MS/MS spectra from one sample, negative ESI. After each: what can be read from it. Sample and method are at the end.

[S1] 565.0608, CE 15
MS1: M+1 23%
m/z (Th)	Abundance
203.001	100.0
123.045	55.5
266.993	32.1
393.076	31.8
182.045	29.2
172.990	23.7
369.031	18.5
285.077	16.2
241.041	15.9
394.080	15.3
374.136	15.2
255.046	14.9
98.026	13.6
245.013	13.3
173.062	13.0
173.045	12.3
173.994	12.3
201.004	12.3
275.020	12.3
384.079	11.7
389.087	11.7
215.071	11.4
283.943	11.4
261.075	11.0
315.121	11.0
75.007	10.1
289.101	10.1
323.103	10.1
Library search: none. No confident formula. It comes off at 139 s.

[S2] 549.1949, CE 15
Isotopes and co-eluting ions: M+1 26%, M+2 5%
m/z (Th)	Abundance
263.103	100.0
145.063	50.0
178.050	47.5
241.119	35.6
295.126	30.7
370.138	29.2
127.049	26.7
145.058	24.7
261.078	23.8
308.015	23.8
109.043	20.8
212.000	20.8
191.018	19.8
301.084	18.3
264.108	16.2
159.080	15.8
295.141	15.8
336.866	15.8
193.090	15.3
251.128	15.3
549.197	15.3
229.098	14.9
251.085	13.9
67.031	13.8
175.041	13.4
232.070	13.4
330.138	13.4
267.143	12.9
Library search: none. No confident formula. It comes off at 146 s.

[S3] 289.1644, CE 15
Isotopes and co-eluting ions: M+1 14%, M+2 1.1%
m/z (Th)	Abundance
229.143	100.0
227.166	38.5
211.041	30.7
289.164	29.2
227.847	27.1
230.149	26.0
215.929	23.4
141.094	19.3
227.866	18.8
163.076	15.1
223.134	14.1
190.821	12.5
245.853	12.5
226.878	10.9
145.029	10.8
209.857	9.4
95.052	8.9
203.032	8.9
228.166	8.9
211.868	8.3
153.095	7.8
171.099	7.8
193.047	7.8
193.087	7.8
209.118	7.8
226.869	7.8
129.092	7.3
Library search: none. No confident formula. Precursor loses C2H4O2 to 229.143. It comes off at 240 s.

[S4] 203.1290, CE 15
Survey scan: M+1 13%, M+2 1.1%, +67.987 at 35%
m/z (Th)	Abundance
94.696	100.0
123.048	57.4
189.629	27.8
Tentative composition C10H19O4-. A better scan would help confirm this. Much of the strong signal is not assigned to this ion. It comes off at 262 s.

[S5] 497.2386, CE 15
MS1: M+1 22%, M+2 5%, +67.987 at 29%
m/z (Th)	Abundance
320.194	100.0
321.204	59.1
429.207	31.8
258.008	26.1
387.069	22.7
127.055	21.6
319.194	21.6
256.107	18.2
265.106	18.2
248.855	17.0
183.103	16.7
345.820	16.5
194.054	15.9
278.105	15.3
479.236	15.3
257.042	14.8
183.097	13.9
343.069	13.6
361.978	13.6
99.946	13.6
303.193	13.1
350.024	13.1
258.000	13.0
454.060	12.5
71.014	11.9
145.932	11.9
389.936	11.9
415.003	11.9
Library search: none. No confident formula. It comes off at 268 s.

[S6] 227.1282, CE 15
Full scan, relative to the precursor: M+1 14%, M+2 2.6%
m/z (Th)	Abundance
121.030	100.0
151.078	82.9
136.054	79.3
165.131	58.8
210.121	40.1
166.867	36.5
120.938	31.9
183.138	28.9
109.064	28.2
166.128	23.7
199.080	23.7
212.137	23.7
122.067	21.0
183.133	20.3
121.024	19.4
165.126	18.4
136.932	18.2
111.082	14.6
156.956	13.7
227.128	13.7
Fragment formulas: 183.138 C11H19O2-, 151.078 C9H11O2-, 121.030 C7H5O2-, 111.082 C7H11O-. Tentative composition C12H19O4-. Much of the strong signal is not assigned to this ion. It comes off at 280 s.

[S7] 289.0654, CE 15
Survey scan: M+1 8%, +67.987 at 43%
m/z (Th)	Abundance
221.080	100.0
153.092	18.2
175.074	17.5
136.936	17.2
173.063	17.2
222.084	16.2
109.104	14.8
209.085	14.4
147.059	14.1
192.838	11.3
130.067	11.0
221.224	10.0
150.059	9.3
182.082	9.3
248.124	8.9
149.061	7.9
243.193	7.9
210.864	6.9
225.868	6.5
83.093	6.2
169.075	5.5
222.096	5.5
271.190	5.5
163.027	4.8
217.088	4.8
Tentative composition C8H14N2NaO8-. This ion alone may not settle the call. Much of the strong signal is not assigned to this ion. It comes off at 334 s.

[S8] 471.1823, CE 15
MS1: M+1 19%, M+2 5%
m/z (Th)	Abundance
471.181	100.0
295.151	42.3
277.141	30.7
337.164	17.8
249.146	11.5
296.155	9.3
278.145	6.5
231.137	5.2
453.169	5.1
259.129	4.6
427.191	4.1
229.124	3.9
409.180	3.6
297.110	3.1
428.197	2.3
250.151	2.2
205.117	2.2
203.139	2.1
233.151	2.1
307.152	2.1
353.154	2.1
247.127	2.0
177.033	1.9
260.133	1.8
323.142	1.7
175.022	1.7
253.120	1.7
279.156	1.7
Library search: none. No confident formula. Precursor loses C6H8O6 to 295.151. It comes off at 343 s.

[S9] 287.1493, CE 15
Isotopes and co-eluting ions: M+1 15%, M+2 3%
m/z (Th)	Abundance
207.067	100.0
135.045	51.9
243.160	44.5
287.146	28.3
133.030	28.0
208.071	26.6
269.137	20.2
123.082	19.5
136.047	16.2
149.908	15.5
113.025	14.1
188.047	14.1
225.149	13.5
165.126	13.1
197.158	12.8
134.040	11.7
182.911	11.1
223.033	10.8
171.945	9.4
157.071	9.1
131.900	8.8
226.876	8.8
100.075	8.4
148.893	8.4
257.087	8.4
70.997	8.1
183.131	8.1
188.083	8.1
Fragment formulas: 243.160 C13H23O4-, 207.067 C11H11O4-, 135.045 C8H7O2-, 133.030 C8H5O2-, 123.082 C8H11O-, 113.025 C5H5O3-. Tentative composition C14H23O6-. Confidence 0.57. It comes off at 355 s.

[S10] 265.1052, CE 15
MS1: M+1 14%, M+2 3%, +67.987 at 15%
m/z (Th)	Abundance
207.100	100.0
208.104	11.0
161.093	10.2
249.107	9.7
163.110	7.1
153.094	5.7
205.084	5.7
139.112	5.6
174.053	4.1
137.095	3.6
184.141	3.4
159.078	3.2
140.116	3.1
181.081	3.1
Tentative composition C12H18NaO5-. This ion alone may not settle the call. Confidence 0.86. It comes off at 361 s.

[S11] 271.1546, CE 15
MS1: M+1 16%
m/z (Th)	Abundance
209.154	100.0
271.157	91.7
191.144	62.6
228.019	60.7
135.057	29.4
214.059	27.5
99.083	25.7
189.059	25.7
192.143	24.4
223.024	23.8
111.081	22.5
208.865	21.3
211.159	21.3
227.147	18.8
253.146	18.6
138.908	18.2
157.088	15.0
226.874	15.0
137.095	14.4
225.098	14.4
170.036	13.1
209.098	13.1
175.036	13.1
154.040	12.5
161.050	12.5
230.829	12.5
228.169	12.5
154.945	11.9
Assigned ions: 253.146 C14H21O4-, 209.154 C13H21O2-, 191.144 C13H19O-, 157.088 C8H13O3-, 111.081 C7H11O-. Tentative composition C14H23O5-. Much of the strong signal is not assigned to this ion. It comes off at 366 s.

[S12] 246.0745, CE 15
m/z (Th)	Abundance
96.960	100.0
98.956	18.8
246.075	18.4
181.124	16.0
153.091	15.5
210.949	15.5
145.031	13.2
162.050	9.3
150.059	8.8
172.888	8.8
Likely multiply charged ion. This ion alone may not settle the call. Confidence 0.90. It comes off at 372 s.

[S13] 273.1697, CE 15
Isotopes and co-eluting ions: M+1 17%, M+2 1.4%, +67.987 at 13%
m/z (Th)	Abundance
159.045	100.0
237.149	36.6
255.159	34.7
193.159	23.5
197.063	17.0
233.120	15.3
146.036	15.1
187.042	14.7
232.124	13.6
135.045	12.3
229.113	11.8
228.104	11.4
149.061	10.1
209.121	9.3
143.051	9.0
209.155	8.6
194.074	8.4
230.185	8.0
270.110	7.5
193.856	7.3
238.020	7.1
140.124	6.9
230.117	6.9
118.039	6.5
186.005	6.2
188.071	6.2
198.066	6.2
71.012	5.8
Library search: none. No confident formula. Precursor loses H2O to 255.159, 2 H2O to 237.149. It comes off at 384 s.

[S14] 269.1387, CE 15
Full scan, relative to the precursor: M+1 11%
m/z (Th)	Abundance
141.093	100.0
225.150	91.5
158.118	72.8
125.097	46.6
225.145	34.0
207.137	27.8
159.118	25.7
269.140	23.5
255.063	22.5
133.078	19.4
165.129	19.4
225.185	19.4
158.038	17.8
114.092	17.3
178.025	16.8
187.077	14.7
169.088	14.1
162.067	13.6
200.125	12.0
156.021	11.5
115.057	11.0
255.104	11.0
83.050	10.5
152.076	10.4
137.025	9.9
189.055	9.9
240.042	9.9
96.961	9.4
Peaks explained: 225.150 C13H21O3-, 187.077 C12H11O2-, 165.129 C11H17O-, 159.118 C12H15-, 141.093 C8H13O2-, 125.097 C8H13O-. Tentative composition C14H21O5-. Confidence 0.57. It comes off at 393 s.

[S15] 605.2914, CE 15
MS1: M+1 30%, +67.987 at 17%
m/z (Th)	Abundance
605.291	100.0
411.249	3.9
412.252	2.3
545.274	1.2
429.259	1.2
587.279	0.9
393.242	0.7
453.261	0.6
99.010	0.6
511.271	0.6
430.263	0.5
Likely formula C30H48O11 ([M+Na-2H]-, ion C30H46NaO11-). This ion alone may not settle the call. Confidence 0.81. It comes off at 406 s.

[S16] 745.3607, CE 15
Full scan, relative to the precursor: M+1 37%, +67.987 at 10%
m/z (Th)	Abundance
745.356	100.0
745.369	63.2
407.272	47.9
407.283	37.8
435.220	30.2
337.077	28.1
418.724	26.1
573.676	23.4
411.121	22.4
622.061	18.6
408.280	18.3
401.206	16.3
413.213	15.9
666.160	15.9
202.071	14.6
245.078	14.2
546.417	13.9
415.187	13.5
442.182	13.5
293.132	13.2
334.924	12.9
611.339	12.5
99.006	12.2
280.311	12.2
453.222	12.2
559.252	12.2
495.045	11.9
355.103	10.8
Ion formula C36H57O16-; adduct and structure open. A better scan would help confirm this. It comes off at 408 s.

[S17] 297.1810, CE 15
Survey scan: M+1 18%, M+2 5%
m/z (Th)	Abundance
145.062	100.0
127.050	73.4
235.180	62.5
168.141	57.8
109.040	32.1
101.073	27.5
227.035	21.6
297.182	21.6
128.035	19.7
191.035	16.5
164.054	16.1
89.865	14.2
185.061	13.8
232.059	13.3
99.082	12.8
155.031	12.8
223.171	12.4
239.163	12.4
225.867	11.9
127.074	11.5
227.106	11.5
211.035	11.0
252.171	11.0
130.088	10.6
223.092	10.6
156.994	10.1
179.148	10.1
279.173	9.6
Fragments: 235.180 C14H23N2O-, 168.141 C10H18NO-, 145.062 C5H9N2O3-, 127.050 C5H7N2O2-. Tentative composition C15H25N2O4-. Class: Carboxylic acids and derivatives. Confidence 0.54. It comes off at 411 s.

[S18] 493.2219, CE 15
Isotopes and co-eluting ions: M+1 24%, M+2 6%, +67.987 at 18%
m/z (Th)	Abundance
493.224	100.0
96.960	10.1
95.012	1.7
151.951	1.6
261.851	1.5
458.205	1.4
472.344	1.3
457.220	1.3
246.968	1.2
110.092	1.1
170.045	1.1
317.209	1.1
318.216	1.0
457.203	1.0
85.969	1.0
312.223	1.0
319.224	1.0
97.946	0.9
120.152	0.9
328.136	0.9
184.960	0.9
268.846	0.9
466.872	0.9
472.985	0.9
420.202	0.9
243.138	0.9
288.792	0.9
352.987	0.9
Tentatively Ursodeoxycholic acid 3-sulfate, CC(CCC(=O)O)C1CCC2C3C(O)CC4CC(OS(=O)(=O)O)CCC4(C)C3CCC12C or a related isomer (C24H40O7S, [M+Na-2H]-). Class: Steroids and steroid derivatives. This ion alone may not settle the call. Confidence 0.65. It comes off at 456 s.

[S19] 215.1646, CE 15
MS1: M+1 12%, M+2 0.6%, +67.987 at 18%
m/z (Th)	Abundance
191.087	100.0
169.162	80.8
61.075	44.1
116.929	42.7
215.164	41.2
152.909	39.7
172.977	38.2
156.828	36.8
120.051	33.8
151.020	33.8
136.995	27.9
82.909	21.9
Tentative composition C12H23O3-. Much of the strong signal is not assigned to this ion. It comes off at 459 s.

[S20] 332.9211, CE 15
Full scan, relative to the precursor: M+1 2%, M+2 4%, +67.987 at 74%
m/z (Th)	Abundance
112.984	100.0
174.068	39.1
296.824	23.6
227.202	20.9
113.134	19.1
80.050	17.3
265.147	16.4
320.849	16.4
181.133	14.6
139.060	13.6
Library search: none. No confident formula. It comes off at 658 s.

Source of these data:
Acquired on: Waters SYNAPT G2-S
